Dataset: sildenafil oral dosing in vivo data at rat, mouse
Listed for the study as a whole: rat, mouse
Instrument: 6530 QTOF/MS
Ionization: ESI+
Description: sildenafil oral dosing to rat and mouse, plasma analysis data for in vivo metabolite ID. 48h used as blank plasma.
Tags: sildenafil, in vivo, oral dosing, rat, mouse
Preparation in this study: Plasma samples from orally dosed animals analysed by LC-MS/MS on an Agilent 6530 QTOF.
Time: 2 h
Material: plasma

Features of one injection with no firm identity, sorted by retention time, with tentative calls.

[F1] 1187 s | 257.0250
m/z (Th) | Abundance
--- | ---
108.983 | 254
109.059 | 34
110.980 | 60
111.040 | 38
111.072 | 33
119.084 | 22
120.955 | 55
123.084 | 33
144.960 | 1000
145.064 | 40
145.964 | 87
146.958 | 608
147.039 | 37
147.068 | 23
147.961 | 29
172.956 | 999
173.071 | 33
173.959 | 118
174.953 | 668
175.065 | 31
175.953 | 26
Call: Likely inorganic or metal-containing ion. Estimated probability 0.80.

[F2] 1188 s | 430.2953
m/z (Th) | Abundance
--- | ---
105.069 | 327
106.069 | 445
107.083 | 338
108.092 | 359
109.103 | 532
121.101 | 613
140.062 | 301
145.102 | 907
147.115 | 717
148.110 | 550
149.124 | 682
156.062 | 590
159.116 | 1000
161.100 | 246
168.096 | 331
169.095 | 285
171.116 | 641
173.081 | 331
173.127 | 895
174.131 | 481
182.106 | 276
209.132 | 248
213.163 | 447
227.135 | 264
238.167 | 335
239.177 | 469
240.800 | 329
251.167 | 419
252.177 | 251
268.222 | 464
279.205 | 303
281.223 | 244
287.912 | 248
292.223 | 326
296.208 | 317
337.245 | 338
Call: Ion formula probably C26H40NO4+. Much of the strong signal is not assigned to this ion.

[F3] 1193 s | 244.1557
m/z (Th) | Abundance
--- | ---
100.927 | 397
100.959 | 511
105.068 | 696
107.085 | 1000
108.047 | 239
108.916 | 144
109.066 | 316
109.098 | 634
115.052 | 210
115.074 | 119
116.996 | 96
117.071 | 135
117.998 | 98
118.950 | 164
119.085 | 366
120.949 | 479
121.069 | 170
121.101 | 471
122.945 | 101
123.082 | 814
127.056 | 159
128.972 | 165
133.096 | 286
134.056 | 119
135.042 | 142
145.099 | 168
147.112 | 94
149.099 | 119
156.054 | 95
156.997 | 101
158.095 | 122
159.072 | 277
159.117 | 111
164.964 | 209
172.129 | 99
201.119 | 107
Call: Ion formula probably C12H22NO4+. Much of the strong signal is not assigned to this ion.

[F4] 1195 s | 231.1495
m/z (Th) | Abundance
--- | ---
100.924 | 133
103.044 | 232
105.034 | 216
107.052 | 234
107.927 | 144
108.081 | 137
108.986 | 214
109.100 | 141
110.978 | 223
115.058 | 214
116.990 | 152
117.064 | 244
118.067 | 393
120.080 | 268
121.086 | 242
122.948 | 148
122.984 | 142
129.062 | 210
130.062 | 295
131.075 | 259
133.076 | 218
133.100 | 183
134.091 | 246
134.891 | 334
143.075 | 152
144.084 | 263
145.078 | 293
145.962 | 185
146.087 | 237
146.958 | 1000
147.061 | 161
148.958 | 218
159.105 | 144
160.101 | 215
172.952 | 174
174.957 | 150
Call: Ion formula probably C14H19N2O+. Much of the strong signal is not assigned to this ion.

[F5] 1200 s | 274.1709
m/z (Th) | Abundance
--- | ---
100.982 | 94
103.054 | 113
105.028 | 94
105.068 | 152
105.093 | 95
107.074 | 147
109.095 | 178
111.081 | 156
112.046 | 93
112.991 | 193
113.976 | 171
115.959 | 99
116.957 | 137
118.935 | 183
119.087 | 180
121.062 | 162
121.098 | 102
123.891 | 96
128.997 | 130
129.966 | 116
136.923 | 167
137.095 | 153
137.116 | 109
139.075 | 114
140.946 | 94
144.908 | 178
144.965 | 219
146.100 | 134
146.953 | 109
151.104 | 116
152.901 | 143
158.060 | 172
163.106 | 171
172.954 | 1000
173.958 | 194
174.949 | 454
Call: Unknown.

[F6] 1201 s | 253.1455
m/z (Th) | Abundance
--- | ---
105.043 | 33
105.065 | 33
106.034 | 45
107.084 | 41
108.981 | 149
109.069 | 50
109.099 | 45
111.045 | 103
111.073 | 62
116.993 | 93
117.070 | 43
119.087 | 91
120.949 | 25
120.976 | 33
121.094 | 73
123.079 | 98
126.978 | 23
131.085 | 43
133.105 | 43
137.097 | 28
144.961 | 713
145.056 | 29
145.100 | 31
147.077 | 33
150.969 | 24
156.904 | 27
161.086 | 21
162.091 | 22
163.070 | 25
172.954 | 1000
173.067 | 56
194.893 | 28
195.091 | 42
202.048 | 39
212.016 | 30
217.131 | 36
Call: Ion formula probably C14H21O4+. The call may need more than this one scan. Much of the strong signal is not assigned to this ion.

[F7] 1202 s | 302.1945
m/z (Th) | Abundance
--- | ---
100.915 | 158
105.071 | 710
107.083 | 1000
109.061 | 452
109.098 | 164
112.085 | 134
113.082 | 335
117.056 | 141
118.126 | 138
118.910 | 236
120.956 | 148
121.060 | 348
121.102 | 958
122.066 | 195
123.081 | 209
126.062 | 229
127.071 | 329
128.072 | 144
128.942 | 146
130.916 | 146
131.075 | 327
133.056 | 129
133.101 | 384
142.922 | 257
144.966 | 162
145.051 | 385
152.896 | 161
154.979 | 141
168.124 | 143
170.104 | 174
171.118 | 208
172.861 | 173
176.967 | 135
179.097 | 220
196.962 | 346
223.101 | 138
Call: Small ions: 133.101 C10H13+, 121.102 C9H13+.

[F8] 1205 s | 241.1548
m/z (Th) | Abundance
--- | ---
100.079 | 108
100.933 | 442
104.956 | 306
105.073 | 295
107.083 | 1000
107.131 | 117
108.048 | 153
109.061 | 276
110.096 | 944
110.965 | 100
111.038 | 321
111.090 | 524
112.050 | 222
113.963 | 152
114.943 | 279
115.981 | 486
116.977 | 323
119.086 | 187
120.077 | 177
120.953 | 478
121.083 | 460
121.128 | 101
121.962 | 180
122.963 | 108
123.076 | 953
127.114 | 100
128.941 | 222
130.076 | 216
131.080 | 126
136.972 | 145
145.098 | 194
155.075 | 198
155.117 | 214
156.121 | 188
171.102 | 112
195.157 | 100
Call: Ion formula probably C12H21N2O3+. This scan alone may not settle the call. Much of the strong signal is not assigned to this ion.

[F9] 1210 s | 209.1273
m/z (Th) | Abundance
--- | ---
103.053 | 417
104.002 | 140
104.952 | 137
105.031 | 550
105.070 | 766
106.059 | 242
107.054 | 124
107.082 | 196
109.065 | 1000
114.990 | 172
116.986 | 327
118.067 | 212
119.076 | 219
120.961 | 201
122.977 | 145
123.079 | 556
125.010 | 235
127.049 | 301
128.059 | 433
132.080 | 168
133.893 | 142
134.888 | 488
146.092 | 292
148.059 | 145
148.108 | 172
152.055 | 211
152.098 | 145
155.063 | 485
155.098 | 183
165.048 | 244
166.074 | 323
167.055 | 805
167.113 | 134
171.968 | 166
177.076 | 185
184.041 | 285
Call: Possibly a dimer of the ion at 105.070. Small ions: 132.080 C9H10N+, 109.065 C7H9O+, 105.070 C8H9+.

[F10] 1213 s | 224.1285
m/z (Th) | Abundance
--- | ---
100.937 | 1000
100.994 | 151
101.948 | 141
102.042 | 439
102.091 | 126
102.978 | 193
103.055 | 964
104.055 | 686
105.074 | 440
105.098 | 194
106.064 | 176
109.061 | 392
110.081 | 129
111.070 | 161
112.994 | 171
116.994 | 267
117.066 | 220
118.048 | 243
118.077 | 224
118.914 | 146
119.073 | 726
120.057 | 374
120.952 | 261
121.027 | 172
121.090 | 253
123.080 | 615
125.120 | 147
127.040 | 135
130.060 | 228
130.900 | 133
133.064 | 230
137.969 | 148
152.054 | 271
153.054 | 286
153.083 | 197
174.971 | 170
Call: Ion formula probably C12H18NO3+. Much of the strong signal is not assigned to this ion.

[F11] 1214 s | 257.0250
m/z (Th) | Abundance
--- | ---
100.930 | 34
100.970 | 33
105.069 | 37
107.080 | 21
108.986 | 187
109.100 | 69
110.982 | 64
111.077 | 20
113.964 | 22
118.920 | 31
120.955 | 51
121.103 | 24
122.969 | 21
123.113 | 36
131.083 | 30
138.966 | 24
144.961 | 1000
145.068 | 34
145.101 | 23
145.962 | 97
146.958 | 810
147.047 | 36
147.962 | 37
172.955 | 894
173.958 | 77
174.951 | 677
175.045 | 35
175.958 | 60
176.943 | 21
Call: Likely inorganic or metal-containing ion. Estimated probability 0.80.

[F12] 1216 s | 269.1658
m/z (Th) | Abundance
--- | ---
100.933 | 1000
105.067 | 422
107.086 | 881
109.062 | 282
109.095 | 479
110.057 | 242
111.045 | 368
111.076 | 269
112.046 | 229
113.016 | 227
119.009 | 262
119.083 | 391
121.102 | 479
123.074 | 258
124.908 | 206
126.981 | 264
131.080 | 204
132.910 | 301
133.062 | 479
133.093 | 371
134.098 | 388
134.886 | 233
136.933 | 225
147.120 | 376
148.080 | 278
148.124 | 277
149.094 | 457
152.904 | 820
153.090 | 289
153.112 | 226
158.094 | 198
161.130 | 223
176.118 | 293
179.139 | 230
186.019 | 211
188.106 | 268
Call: Small ions: 121.102 C9H13+, 107.086 C8H11+.

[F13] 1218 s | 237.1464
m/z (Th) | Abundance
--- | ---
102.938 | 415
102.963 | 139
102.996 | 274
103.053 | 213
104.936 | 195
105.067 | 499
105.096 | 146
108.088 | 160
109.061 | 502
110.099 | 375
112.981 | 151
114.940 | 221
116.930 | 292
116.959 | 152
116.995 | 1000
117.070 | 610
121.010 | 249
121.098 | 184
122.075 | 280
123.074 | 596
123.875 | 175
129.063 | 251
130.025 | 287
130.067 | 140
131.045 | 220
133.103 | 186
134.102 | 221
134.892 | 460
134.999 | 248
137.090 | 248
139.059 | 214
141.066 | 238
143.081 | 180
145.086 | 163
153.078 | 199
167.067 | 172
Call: Unknown.

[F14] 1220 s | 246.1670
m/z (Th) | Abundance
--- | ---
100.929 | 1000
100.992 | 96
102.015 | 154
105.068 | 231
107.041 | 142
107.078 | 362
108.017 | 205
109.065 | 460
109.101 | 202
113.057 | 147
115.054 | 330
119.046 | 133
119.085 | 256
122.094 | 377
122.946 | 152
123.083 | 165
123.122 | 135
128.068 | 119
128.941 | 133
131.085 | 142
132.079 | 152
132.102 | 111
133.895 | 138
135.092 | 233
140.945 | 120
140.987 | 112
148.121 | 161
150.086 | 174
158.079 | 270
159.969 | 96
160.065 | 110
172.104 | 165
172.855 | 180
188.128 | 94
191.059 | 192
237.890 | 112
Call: No annotation.

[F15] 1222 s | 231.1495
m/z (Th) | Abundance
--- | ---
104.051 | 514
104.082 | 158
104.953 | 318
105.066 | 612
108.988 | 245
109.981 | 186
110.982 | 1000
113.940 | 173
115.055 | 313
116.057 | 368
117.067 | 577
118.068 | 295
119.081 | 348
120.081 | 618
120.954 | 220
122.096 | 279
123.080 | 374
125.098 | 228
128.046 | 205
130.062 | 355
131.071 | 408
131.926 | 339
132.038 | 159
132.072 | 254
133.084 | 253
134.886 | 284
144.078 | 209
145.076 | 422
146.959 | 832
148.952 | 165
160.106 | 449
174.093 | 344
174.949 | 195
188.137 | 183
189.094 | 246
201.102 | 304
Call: Small ions: 145.076 C9H9N2+, 122.096 C8H12N+, 120.081 C8H10N+, 115.055 C9H7+, 104.051 C7H6N+. Commonly read as 120.081 (phenylalanine immonium), though other structures fit.

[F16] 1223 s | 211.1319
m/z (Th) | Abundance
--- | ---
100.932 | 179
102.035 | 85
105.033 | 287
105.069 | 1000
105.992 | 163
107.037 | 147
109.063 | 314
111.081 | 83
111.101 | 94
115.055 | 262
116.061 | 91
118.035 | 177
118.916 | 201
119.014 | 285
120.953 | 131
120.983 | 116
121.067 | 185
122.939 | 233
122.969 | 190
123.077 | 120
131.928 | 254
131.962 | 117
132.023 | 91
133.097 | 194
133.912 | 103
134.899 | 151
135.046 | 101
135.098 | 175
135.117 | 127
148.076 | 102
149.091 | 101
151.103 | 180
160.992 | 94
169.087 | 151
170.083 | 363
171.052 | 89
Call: Small ions: 135.117 C10H15+, 111.081 C7H11O+.
